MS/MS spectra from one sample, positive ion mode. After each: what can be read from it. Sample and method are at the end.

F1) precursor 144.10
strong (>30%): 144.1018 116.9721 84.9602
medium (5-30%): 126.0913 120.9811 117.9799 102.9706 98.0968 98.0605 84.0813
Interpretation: Low-mass fragments fit 126.0913 C7H12NO+, 98.0605 C5H8NO+. No formula scored well. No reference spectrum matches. tR 1.1 min.

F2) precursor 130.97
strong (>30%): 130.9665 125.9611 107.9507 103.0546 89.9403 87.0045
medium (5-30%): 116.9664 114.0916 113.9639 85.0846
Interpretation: Likely inorganic or metal-containing ion. tR 1.0 min.

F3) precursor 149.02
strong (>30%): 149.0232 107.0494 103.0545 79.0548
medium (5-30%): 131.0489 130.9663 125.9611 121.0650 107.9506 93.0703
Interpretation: Likely inorganic or metal-containing ion. This scan alone may not settle the call. tR 1.0 min.

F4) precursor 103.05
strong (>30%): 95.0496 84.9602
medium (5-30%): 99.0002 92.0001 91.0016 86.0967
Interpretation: No formula scored well. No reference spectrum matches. tR 1.0 min.

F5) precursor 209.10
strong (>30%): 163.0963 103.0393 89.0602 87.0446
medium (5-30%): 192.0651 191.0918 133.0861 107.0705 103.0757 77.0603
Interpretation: No formula scored well. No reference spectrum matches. tR 1.0 min.

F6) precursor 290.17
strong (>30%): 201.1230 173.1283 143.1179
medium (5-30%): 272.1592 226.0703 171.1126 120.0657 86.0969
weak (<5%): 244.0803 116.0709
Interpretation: Low-mass fragments fit 143.1179 C7H15N2O+, 120.0657 C4H10NO3+, 86.0969 C5H12N+. No formula scored well. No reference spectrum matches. tR 1.0 min.

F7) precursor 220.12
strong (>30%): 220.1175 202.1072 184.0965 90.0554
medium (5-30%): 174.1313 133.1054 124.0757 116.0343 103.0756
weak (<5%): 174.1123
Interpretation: Low-mass fragments fit 116.0343 C4H6NO3+, 103.0756 C5H11O2+, 90.0554 C3H8NO2+. No formula scored well. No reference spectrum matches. tR 1.0 min.

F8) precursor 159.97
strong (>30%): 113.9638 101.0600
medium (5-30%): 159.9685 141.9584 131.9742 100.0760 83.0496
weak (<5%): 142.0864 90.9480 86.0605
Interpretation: Likely inorganic or metal-containing ion. tR 0.9 min.

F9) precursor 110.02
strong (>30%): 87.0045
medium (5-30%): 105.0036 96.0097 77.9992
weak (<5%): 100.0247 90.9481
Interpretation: Reads as magnesium adduct ion (MgC2H4N3O+). tR 0.9 min.

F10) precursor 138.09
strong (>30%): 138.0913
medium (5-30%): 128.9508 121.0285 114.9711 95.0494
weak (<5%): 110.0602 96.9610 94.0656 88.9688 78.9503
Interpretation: Low-mass fragments fit 110.0602 C6H8NO+, 95.0494 C6H7O+. No formula scored well. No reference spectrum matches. tR 1.0 min.

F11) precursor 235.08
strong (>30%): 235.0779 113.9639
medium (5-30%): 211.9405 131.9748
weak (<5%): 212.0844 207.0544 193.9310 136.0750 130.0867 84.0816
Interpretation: Low-mass fragments fit 130.0867 C6H12NO2+, 84.0816 C5H10N+. No formula scored well. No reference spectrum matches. tR 1.0 min.

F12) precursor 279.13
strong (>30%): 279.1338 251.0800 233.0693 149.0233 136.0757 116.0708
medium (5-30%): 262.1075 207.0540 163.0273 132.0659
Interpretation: Low-mass fragments fit 136.0757 C8H10NO+, 132.0659 C5H10NO3+, 116.0708 C5H10NO2+. No formula scored well. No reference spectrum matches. tR 1.1 min.

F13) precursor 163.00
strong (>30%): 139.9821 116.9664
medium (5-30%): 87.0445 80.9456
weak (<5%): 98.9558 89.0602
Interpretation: Likely inorganic or metal-containing ion. tR 1.1 min.

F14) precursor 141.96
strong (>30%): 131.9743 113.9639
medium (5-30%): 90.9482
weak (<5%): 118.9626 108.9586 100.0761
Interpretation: Likely inorganic or metal-containing ion. tR 1.0 min.

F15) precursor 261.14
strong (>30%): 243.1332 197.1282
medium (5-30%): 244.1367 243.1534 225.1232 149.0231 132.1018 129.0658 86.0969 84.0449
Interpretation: Low-mass fragments fit 86.0969 C5H12N+, 84.0449 C4H6NO+. No formula scored well. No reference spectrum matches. tR 1.1 min.

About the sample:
Species: Homo sapiens
Instrument: Q Exactive
Study design: Fecal samples from participants of a citizen-science gut microbiome project (American Gut and UK gut) were analysed by mass spectrometry.
Material: feces
Method: Q Exactive
Data set: AMG SeedGrant
Keywords: fecal, American gut, uk gut
